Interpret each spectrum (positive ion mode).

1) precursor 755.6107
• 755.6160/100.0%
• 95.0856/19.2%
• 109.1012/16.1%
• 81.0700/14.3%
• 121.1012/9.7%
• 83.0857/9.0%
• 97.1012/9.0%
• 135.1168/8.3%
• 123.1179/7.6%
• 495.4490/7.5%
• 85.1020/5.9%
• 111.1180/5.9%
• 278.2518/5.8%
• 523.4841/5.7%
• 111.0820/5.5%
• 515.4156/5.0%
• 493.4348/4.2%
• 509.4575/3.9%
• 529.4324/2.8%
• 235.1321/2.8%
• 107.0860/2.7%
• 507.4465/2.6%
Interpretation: By mass alone: 109.1012 C8H13+, 107.0860 C8H11+, 97.1012 C7H13+, 95.0856 C7H11+, 85.1020 C6H13+, 83.0857 C6H11+, 81.0700 C6H9+. RT 9.9 min.

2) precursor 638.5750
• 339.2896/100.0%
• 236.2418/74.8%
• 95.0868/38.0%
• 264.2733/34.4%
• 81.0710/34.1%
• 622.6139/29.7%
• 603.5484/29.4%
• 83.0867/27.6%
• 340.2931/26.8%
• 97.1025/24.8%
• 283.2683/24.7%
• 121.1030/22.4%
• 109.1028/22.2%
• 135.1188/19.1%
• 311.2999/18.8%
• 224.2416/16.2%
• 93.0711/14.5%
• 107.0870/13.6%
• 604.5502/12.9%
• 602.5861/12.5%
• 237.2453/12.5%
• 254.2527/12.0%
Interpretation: Ion formula probably C39H76NO5+. This scan alone may not settle the call. Much of the strong signal is not assigned to this ion. RT 9.8 min.

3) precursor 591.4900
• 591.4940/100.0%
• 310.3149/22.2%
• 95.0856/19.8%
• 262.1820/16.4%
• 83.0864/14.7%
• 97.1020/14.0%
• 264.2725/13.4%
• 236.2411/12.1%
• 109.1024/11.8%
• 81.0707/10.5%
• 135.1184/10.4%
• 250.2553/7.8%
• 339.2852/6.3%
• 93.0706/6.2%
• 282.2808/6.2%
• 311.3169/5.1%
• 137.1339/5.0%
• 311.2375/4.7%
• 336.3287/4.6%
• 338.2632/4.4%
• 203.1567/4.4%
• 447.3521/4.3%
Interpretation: By mass alone: 97.1020 C7H13+, 95.0856 C7H11+, 93.0706 C7H9+, 83.0864 C6H11+, 81.0707 C6H9+. RT 9.8 min.

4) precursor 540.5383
• 540.5385/100.0% (precursor)
• 95.0855/73.2% (C7H11+)
• 300.2894/73.0% (C18H38NO2+)
• 272.2591/61.2% (C16H34NO2+)
• 284.2995/59.1%
• 282.2786/58.6% (C18H36NO+)
• 109.1012/44.2% (C8H13+)
• 97.1012/42.3% (C7H13+)
• 81.0707/37.6% (C6H9+)
• 254.2516/36.0%
• 83.0863/34.6% (C6H11+)
• 264.2722/33.1%
• 286.2789/32.9%
• 268.2679/32.5%
• 85.1022/32.2%
• 312.3303/31.6%
• 285.2435/19.0% (C17H33O3+)
• 121.1020/12.9%
• 107.0863/12.7% (C8H11+)
• 256.2663/12.5%
• 283.2863/12.2%
• 285.3010/11.2%
Interpretation: Ion formula probably C34H70NO3+. RT 9.9 min.

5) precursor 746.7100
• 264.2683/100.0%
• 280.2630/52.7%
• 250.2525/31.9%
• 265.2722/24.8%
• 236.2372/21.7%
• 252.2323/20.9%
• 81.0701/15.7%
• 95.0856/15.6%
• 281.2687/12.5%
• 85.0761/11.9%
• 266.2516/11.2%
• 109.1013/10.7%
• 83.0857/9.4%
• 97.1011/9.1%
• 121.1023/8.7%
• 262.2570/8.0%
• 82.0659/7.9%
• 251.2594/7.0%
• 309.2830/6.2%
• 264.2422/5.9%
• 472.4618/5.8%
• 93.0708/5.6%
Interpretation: By mass alone: 109.1013 C8H13+, 97.1011 C7H13+, 95.0856 C7H11+, 85.0761 C4H9N2+, 83.0857 C6H11+, 82.0659 C5H8N+, 81.0701 C6H9+. RT 9.9 min.

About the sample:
The study covers: Homo sapiens, Propionibacterium acnes
Mass spectrometer: Q Exactive
Preparation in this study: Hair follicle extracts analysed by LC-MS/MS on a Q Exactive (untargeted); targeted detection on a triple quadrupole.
Material: hair follicle extract
Dataset: hair follicles propimycin detection
